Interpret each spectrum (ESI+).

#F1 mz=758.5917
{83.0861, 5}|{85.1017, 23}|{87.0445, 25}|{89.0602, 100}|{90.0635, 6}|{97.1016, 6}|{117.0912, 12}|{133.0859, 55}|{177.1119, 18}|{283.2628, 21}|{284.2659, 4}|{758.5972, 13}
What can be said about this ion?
Small ions: 133.0859 C6H13O3+, 117.0912 C6H13O2+, 97.1016 C7H13+, 89.0602 C4H9O2+, 87.0445 C4H7O2+, 85.1017 C6H13+. Often a marker: 133.0859 (polyethylene glycol unit), 89.0602 (polyethylene glycol unit); isomers are possible. Eluted at 5.9 min.

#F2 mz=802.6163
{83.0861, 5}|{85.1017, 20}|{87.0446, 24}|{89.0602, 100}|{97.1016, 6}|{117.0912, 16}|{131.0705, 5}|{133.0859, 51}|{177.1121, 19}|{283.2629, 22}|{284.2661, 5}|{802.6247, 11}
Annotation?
Small ions: 133.0859 C6H13O3+, 131.0705 C6H11O3+, 117.0912 C6H13O2+, 97.1016 C7H13+, 89.0602 C4H9O2+, 87.0446 C4H7O2+, 85.1017 C6H13+. Often a marker: 133.0859 (polyethylene glycol unit), 89.0602 (polyethylene glycol unit); isomers are possible. Eluted at 5.9 min.

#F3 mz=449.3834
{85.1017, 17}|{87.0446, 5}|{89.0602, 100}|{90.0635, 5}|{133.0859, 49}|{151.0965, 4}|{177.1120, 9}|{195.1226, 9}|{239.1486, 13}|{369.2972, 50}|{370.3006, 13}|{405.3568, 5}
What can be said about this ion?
[M+H]+ of C25H52O6; a weak lead is CCCCCCCCCCCCCCCOCCOCCOCCOCCOCCO or something close to it. Eluted at 5.9 min.
Ranked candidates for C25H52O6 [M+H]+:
- 52% CCCCCCCCCCCCCCCOCCOCCOCCOCCOCCO
- 48% other
Fragment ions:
- m/z 85.1017 C6H13+
- m/z 87.0446 C4H7O2+
- m/z 151.0965 C6H15O4+
- m/z 195.1226 C8H19O5+
- m/z 239.1486 C10H23O6+
- m/z 405.3568 C23H49O5+ (C2H4O lost)

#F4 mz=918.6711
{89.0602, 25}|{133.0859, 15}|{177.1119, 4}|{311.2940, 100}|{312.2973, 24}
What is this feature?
[M+NH4]+ of C46H92O16; probably CCCCCCCCCCCCCCCCCC(=O)OCCOCCOCCOCCOCCOCCOCCOCCOCCOCCOCCOCCOCCOCCO or a near isomer. Likely class: Fatty Acyls. Eluted at 6.0 min.
Ranked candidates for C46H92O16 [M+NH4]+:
- 70% CCCCCCCCCCCCCCCCCC(=O)OCCOCCOCCOCCOCCOCCOCCOCCOCCOCCOCCOCCOCCOCCO
- 30% other
Fragment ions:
- m/z 89.0602 C4H9O2+
- m/z 133.0859 C6H13O3+
- m/z 177.1119 C8H17O4+
- m/z 311.2940 C20H39O2+

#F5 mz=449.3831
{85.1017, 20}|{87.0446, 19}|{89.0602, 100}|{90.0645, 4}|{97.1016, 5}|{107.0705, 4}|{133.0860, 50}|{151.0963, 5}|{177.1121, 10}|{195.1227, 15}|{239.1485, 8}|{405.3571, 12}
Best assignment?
[M+H]+ of C25H52O6; a weak lead is CCCCCCCCCCCCCCCOCCOCCOCCOCCOCCO or something close to it. Eluted at 6.2 min.
Ranked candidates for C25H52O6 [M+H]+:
- 54% CCCCCCCCCCCCCCCOCCOCCOCCOCCOCCO
- 46% other
Fragment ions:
- m/z 85.1017 C6H13+
- m/z 87.0446 C4H7O2+
- m/z 97.1016 C7H13+
- m/z 107.0705 C4H11O3+
- m/z 151.0963 C6H15O4+
- m/z 195.1227 C8H19O5+
- m/z 239.1485 C10H23O6+
- m/z 405.3571 C23H49O5+ (C2H4O lost)

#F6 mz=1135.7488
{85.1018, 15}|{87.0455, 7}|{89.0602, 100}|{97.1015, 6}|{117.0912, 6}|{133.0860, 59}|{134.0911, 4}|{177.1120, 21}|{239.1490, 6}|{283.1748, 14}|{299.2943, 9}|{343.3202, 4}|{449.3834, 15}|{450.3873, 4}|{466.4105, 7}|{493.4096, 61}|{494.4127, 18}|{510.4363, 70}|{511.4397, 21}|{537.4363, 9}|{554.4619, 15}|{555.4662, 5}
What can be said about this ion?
Small ions: 133.0860 C6H13O3+, 117.0912 C6H13O2+, 97.1015 C7H13+, 89.0602 C4H9O2+, 85.1018 C6H13+. Often a marker: 133.0860 (polyethylene glycol unit), 89.0602 (polyethylene glycol unit); isomers are possible. Eluted at 6.2 min.

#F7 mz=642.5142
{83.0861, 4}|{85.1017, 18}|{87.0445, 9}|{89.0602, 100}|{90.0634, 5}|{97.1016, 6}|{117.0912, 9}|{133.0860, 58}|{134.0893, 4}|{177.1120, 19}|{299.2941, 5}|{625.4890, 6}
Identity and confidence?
[M+NH4]+ of C33H68O10; a weak lead is CCCCCCCCCCCCCCCOCCOCCOCCOCCOCCOCCOCCOCCOCCO or something close to it. Likely class: Organooxygen compounds. Eluted at 6.3 min.
Ranked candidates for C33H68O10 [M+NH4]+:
- 52% CCCCCCCCCCCCCCCOCCOCCOCCOCCOCCOCCOCCOCCOCCO
- 48% other
Fragment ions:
- m/z 83.0861 C6H11+
- m/z 85.1017 C6H13+
- m/z 87.0445 C4H7O2+
- m/z 89.0602 C4H9O2+
- m/z 97.1016 C7H13+
- m/z 117.0912 C6H13O2+
- m/z 133.0860 C6H13O3+
- m/z 177.1120 C8H17O4+
- m/z 299.2941 C19H39O2+
- m/z 625.4890 C33H69O10+ (NH3 lost)

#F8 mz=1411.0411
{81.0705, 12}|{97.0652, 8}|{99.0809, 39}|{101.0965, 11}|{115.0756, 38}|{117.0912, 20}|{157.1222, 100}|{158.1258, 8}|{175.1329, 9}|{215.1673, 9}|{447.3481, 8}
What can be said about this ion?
Small ions: 157.1222 C9H17O2+, 117.0912 C6H13O2+, 115.0756 C6H11O2+, 101.0965 C6H13O+, 99.0809 C6H11O+, 97.0652 C6H9O+, 81.0705 C6H9+. Eluted at 6.7 min.

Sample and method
Organism listed for the study: Bike
Mass spectrometer: Q Exactive
Study design: The design has no defined comparison groups, and sample sites are only known from plate positions.
Preparation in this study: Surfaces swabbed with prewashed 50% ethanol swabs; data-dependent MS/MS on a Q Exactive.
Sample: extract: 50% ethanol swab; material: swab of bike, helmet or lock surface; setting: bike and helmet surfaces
Title: Wide MS Course Human Habitat Group 1
